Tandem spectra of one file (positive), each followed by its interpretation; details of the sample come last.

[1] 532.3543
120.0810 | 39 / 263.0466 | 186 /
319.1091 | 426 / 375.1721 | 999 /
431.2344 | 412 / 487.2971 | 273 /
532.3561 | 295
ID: Mass differences fit C2H7N to 487.2971. Tentative formulas, best first: C31H51NO4P+, score 0.41. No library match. Elutes at 6.3 min.

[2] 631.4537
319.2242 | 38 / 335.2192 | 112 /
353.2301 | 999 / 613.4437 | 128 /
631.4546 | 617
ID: C36H64NaO7+; most likely C36H64O7 as [M+Na]+. No structure assigned. Confidence 0.72. Elutes at 6.3 min.
Annotated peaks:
- 335.2192 C18H32NaO4+
- 353.2301 C18H34NaO5+
- 613.4437 C36H62NaO6+
- 631.4546 C36H64NaO7+ (precursor)

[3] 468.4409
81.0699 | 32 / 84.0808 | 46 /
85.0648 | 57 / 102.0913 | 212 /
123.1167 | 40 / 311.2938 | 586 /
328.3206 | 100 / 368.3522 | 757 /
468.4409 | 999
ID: [M+H]+ of C29H57NO3; probably CCCCCCCCCCCCCCCCCC(=O)OCCN1C(C)(C)CC(O)CC1(C)C or a near isomer. Likely class: Fatty Acyls. Confidence 0.71. Elutes at 6.3 min.
Structure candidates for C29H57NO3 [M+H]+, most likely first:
- CCCCCCCCCCCCCCCCCC(=O)OCCN1C(C)(C)CC(O)CC1(C)C, p=0.71
- something else, p=0.29
Annotated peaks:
- 81.0699 C6H9+
- 84.0808 C5H10N+
- 85.0648 C5H9O+
- 102.0913 C5H12NO+
- 123.1167 C9H15+
- 311.2938 C20H39O2+
- 328.3206 C20H42NO2+
- 368.3522 C23H46NO2+
- 468.4409 C29H58NO3+ (precursor)

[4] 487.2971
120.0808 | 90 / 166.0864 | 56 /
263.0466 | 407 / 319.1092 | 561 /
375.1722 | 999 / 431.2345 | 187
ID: [M+H]+ of C29H43O4P; best candidate, uncertain: CC(C)(C)c1cc2c(c(C(C)(C)C)c1)OP(=O)(O)Oc1c(cc(C(C)(C)C)cc1C(C)(C)C)C2. Likely class: Organic phosphoric acids and derivatives. Confidence 0.54. Elutes at 6.3 min.
Structure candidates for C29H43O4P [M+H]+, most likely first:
- CC(C)(C)c1cc2c(c(C(C)(C)C)c1)OP(=O)(O)Oc1c(cc(C(C)(C)C)cc1C(C)(C)C)C2, p=0.54
- CC(C)(C)c1ccc2c(C(C)(C)C)c1Cc1c(C(C)(C)C)ccc(c1C(C)(C)C)OP(=O)(O)O2, p=0.04
- COP1(=O)Oc2c(cc(C(C)(C)C)cc2C(C)(C)C)-c2cc(C(C)(C)C)cc(C(C)(C)C)c2O1, p=0.04
- CC(C)(C)c1cc2c(c(C(C)(C)C)c1)Cc1c(cc(C(C)(C)C)cc1C(C)(C)C)OP(=O)(O)O2, p=0.04
- something else, p=0.34
Annotated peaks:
- 263.0466 C13H12O4P+
- 319.1092 C17H20O4P+
- 375.1722 C21H28O4P+
- 431.2345 C25H36O4P+

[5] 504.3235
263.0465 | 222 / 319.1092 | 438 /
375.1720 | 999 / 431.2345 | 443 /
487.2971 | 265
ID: [M+NH4]+ of C29H43O4P; best candidate, uncertain: CC(C)(C)c1cc2c(c(C(C)(C)C)c1)OP(=O)(O)Oc1c(cc(C(C)(C)C)cc1C(C)(C)C)C2. Confidence 0.63. Elutes at 6.4 min.
Structure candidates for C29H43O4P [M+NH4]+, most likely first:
- CC(C)(C)c1cc2c(c(C(C)(C)C)c1)OP(=O)(O)Oc1c(cc(C(C)(C)C)cc1C(C)(C)C)C2, p=0.63
- something else, p=0.37
Annotated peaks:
- 263.0465 C13H12O4P+
- 319.1092 C17H20O4P+
- 375.1720 C21H28O4P+
- 431.2345 C25H36O4P+
- 487.2971 C29H44O4P+

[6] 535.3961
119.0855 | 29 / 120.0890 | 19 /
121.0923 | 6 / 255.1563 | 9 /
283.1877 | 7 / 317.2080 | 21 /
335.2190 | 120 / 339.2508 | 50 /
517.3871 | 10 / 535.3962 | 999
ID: Tentative composition C30H56NaO6+. Confidence 0.77. Elutes at 6.5 min.
Annotated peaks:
- 119.0855 C9H11+
- 255.1563 C12H24NaO4+
- 283.1877 C14H28NaO4+
- 317.2080 C18H30NaO3+
- 335.2190 C18H32NaO4+
- 339.2508 C18H36NaO4+
- 517.3871 C30H54NaO5+
- 535.3962 C30H56NaO6+ (precursor)

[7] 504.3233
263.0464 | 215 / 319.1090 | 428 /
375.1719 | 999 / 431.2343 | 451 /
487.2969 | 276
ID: [M+NH4]+ of C29H43O4P; best candidate, uncertain: CC(C)(C)c1cc2c(c(C(C)(C)C)c1)OP(=O)(O)Oc1c(cc(C(C)(C)C)cc1C(C)(C)C)C2. Confidence 0.63. Elutes at 6.5 min.
Structure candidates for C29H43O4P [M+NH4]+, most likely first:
- CC(C)(C)c1cc2c(c(C(C)(C)C)c1)OP(=O)(O)Oc1c(cc(C(C)(C)C)cc1C(C)(C)C)C2, p=0.63
- something else, p=0.37
Annotated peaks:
- 263.0464 C13H12O4P+
- 319.1090 C17H20O4P+
- 375.1719 C21H28O4P+
- 431.2343 C25H36O4P+
- 487.2969 C29H44O4P+

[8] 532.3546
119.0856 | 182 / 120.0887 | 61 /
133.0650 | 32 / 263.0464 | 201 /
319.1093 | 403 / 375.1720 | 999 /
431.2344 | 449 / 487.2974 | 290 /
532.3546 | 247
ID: Tentative composition C31H48NO6+. The selected precursor is its M+2 isotope peak. Elutes at 6.6 min.

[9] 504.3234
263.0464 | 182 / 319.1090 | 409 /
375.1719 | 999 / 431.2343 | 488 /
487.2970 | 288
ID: [M+NH4]+ of C29H43O4P; best candidate, uncertain: CC(C)(C)c1cc2c(c(C(C)(C)C)c1)OP(=O)(O)Oc1c(cc(C(C)(C)C)cc1C(C)(C)C)C2. Confidence 0.63. Elutes at 6.6 min.
Structure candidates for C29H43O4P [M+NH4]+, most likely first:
- CC(C)(C)c1cc2c(c(C(C)(C)C)c1)OP(=O)(O)Oc1c(cc(C(C)(C)C)cc1C(C)(C)C)C2, p=0.63
- something else, p=0.37
Annotated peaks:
- 263.0464 C13H12O4P+
- 319.1090 C17H20O4P+
- 375.1719 C21H28O4P+
- 431.2343 C25H36O4P+
- 487.2970 C29H44O4P+

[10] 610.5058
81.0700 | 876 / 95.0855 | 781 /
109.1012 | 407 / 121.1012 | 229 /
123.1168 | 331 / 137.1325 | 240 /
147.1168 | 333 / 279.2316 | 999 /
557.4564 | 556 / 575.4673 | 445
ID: Tentatively the lipid FA 36:4;O4 (C36H64O6, [M+NH4]+). Confidence 0.50. Elutes at 6.7 min.
Annotated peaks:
- 81.0700 C6H9+
- 95.0855 C7H11+
- 109.1012 C8H13+
- 121.1012 C9H13+
- 123.1168 C9H15+
- 137.1325 C10H17+
- 147.1168 C11H15+
- 279.2316 C18H31O2+
- 557.4564 C36H61O4+
- 575.4673 C36H63O5+

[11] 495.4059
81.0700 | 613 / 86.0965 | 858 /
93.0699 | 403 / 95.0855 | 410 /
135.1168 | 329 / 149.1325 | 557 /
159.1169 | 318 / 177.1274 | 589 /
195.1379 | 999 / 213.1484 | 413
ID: Low-mass fragments fit 159.1169 C12H15+, 149.1325 C11H17+, 135.1168 C10H15+, 95.0855 C7H11+, 93.0699 C7H9+, 86.0965 C5H12N+, 81.0700 C6H9+. Often a marker: 86.0965 (leucine or isoleucine immonium); isomers are possible. No confident formula. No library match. Elutes at 6.8 min.

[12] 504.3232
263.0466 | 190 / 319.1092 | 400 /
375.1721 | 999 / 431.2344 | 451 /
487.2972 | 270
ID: [M+NH4]+ of C29H43O4P; best candidate, uncertain: CC(C)(C)c1cc2c(c(C(C)(C)C)c1)OP(=O)(O)Oc1c(cc(C(C)(C)C)cc1C(C)(C)C)C2. Confidence 0.63. Elutes at 6.8 min.
Structure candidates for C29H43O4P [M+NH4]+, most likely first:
- CC(C)(C)c1cc2c(c(C(C)(C)C)c1)OP(=O)(O)Oc1c(cc(C(C)(C)C)cc1C(C)(C)C)C2, p=0.63
- something else, p=0.37
Annotated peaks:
- 263.0466 C13H12O4P+
- 319.1092 C17H20O4P+
- 375.1721 C21H28O4P+
- 431.2344 C25H36O4P+
- 487.2972 C29H44O4P+

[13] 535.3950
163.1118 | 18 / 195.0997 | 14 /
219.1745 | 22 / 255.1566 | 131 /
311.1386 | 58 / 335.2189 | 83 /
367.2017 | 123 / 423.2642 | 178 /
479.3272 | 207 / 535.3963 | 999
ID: Tentative composition C30H56NaO6+. This scan alone may not settle the call. Elutes at 6.8 min.

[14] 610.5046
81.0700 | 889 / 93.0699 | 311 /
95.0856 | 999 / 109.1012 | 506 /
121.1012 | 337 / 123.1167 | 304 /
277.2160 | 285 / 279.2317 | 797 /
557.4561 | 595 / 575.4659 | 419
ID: Tentatively the lipid FA 36:4;O4 (C36H64O6, [M+NH4]+). Confidence 0.50. Elutes at 6.8 min.
Annotated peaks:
- 81.0700 C6H9+
- 93.0699 C7H9+
- 95.0856 C7H11+
- 109.1012 C8H13+
- 121.1012 C9H13+
- 123.1167 C9H15+
- 277.2160 C18H29O2+
- 279.2317 C18H31O2+
- 557.4561 C36H61O4+
- 575.4659 C36H63O5+

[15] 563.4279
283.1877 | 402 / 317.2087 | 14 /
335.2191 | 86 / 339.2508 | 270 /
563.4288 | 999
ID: Tentative composition C32H60NaO6+. Confidence 0.67. Elutes at 6.9 min.
Annotated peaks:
- 283.1877 C14H28NaO4+
- 335.2191 C18H32NaO4+
- 339.2508 C18H36NaO4+
- 563.4288 C32H60NaO6+ (precursor)

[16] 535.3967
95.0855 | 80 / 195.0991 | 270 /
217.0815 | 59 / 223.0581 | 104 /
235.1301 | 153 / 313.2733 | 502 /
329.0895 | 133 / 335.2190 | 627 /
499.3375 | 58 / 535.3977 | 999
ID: C30H56NaO6+; most likely C30H56O6 as [M+Na]+. No structure assigned. This scan alone may not settle the call. Confidence 0.73. Elutes at 6.9 min.
Annotated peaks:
- 95.0855 C7H11+
- 195.0991 C9H16NaO3+
- 223.0581 C9H12NaO5+
- 235.1301 C12H20NaO3+
- 313.2733 C19H37O3+
- 335.2190 C18H32NaO4+
- 535.3977 C30H56NaO6+ (precursor)

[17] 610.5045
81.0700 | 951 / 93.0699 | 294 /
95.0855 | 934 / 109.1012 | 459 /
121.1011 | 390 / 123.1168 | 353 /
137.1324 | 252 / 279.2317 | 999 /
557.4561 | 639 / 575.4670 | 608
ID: Tentatively the lipid FA 36:4;O4 (C36H64O6, [M+NH4]+). Confidence 0.50. Elutes at 6.9 min.
Annotated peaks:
- 81.0700 C6H9+
- 93.0699 C7H9+
- 95.0855 C7H11+
- 109.1012 C8H13+
- 121.1011 C9H13+
- 123.1168 C9H15+
- 137.1324 C10H17+
- 279.2317 C18H31O2+
- 557.4561 C36H61O4+
- 575.4670 C36H63O5+

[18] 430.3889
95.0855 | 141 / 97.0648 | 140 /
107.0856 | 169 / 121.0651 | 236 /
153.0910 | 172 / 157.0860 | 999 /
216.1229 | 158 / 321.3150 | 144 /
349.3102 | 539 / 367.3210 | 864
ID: C25H52NO4+; most likely C25H48O4 as [M+NH4]+. No structure assigned. Confidence 0.87. Elutes at 6.9 min.
Annotated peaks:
- 95.0855 C7H11+
- 97.0648 C6H9O+
- 107.0856 C8H11+
- 121.0651 C8H9O+
- 153.0910 C9H13O2+
- 157.0860 C8H13O3+
- 321.3150 C22H41O+
- 349.3102 C23H41O2+
- 367.3210 C23H43O3+

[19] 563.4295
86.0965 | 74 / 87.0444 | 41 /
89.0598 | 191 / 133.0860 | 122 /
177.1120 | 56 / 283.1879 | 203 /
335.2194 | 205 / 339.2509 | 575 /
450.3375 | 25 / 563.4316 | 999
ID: Low-mass fragments fit 133.0860 C6H13O3+, 89.0598 C4H9O2+, 87.0444 C4H7O2+, 86.0965 C5H12N+. Often a marker: 133.0860 (polyethylene glycol unit), 89.0598 (polyethylene glycol unit); isomers are possible. No confident formula. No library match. Elutes at 7.0 min.

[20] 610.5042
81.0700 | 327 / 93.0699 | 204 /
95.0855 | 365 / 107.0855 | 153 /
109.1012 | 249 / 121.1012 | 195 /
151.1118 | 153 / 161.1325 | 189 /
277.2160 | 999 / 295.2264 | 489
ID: C36H68NO6+; most likely C36H64O6 as [M+NH4]+. No structure assigned. Confidence 0.76. Elutes at 7.0 min.
Annotated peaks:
- 81.0700 C6H9+
- 93.0699 C7H9+
- 95.0855 C7H11+
- 107.0855 C8H11+
- 109.1012 C8H13+
- 121.1012 C9H13+
- 151.1118 C10H15O+
- 161.1325 C12H17+
- 277.2160 C18H29O2+
- 295.2264 C18H31O3+

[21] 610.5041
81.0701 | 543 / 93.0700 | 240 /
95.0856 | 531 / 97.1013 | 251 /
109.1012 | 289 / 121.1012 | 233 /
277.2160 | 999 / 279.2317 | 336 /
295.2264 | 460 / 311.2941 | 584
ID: C36H68NO6+; most likely C36H64O6 as [M+NH4]+. No structure assigned. Confidence 0.75. Elutes at 7.1 min.
Annotated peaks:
- 81.0701 C6H9+
- 93.0700 C7H9+
- 95.0856 C7H11+
- 97.1013 C7H13+
- 109.1012 C8H13+
- 121.1012 C9H13+
- 277.2160 C18H29O2+
- 279.2317 C18H31O2+
- 295.2264 C18H31O3+
- 311.2941 C20H39O2+

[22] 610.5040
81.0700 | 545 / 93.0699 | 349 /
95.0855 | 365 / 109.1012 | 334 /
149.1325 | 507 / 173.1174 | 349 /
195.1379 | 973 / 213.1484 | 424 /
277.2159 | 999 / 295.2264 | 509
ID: C36H68NO6+; most likely C36H64O6 as [M+NH4]+. No structure assigned. Confidence 0.76. Elutes at 7.2 min.
Annotated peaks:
- 81.0700 C6H9+
- 93.0699 C7H9+
- 95.0855 C7H11+
- 109.1012 C8H13+
- 149.1325 C11H17+
- 173.1174 C9H17O3+
- 195.1379 C12H19O2+
- 213.1484 C12H21O3+
- 277.2159 C18H29O2+
- 295.2264 C18H31O3+

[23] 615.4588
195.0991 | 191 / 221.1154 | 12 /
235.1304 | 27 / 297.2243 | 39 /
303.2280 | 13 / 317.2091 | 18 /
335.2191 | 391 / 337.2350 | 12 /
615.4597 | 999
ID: Tentative composition C36H64NaO6+. Confidence 0.74. Elutes at 7.2 min.
Annotated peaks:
- 195.0991 C9H16NaO3+
- 235.1304 C12H20NaO3+
- 317.2091 C18H30NaO3+
- 335.2191 C18H32NaO4+
- 615.4597 C36H64NaO6+ (precursor)

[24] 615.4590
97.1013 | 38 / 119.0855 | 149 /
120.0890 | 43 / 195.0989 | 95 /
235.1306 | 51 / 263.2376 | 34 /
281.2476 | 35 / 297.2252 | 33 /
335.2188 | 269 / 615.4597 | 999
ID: Tentative composition C36H64NaO6+. Confidence 0.86. Elutes at 7.4 min.
Annotated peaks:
- 97.1013 C7H13+
- 119.0855 C9H11+
- 195.0989 C9H16NaO3+
- 235.1306 C12H20NaO3+
- 263.2376 C18H31O+
- 281.2476 C18H33O2+
- 335.2188 C18H32NaO4+
- 615.4597 C36H64NaO6+ (precursor)

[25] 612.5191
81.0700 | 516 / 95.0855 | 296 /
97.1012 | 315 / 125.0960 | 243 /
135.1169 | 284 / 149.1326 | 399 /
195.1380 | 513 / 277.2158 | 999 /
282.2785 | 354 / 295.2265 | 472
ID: Tentative composition C36H70NO6+. Confidence 0.65. Elutes at 7.4 min.
Annotated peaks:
- 81.0700 C6H9+
- 95.0855 C7H11+
- 97.1012 C7H13+
- 125.0960 C8H13O+
- 135.1169 C10H15+
- 149.1326 C11H17+
- 195.1380 C12H19O2+
- 277.2158 C18H29O2+
- 282.2785 C18H36NO+
- 295.2265 C18H31O3+

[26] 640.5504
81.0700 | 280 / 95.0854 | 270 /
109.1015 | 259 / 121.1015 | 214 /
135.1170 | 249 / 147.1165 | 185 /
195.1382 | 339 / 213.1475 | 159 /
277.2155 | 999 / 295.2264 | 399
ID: Tentative composition C38H74NO6+. Confidence 0.50. Elutes at 7.5 min.
Annotated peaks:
- 81.0700 C6H9+
- 95.0854 C7H11+
- 109.1015 C8H13+
- 121.1015 C9H13+
- 135.1170 C10H15+
- 147.1165 C11H15+
- 195.1382 C12H19O2+
- 213.1475 C12H21O3+
- 277.2155 C18H29O2+
- 295.2264 C18H31O3+

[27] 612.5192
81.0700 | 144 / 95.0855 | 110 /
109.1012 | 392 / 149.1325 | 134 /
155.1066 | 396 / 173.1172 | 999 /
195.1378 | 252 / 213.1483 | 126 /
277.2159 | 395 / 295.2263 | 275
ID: Tentative composition C36H70NO6+. Confidence 0.65. Elutes at 7.5 min.
Annotated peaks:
- 81.0700 C6H9+
- 95.0855 C7H11+
- 109.1012 C8H13+
- 149.1325 C11H17+
- 155.1066 C9H15O2+
- 173.1172 C9H17O3+
- 195.1378 C12H19O2+
- 213.1483 C12H21O3+
- 277.2159 C18H29O2+
- 295.2263 C18H31O3+

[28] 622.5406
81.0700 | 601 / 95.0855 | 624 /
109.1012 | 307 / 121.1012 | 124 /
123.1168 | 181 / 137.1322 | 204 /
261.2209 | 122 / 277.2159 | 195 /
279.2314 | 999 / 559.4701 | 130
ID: Tentative composition C38H72NO5+. Elutes at 7.6 min.
Annotated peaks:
- 81.0700 C6H9+
- 95.0855 C7H11+
- 109.1012 C8H13+
- 121.1012 C9H13+
- 123.1168 C9H15+
- 137.1322 C10H17+
- 261.2209 C18H29O+
- 277.2159 C18H29O2+
- 279.2314 C18H31O2+
- 559.4701 C36H63O4+

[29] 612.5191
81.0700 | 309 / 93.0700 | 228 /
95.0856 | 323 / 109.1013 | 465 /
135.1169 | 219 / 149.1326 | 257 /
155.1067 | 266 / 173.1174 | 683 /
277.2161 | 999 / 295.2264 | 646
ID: Tentative composition C36H70NO6+. Confidence 0.65. Elutes at 7.6 min.
Annotated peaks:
- 81.0700 C6H9+
- 93.0700 C7H9+
- 95.0856 C7H11+
- 109.1013 C8H13+
- 135.1169 C10H15+
- 149.1326 C11H17+
- 155.1067 C9H15O2+
- 173.1174 C9H17O3+
- 277.2161 C18H29O2+
- 295.2264 C18H31O3+

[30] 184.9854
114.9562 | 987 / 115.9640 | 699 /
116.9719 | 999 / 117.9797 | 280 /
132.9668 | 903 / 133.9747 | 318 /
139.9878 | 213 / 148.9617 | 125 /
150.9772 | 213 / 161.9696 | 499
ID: Reads as inorganic or metal-containing ion. Confidence 0.80. Elutes at 7.6 min.

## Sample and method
Source: Homo sapiens
Acquired on: Q Exactive
Method: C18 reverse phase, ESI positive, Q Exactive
Extract: methanol-water (1:1)
Material: tooth powder
Clinical group: no disease reported
Data set: phase2 1000 teeth
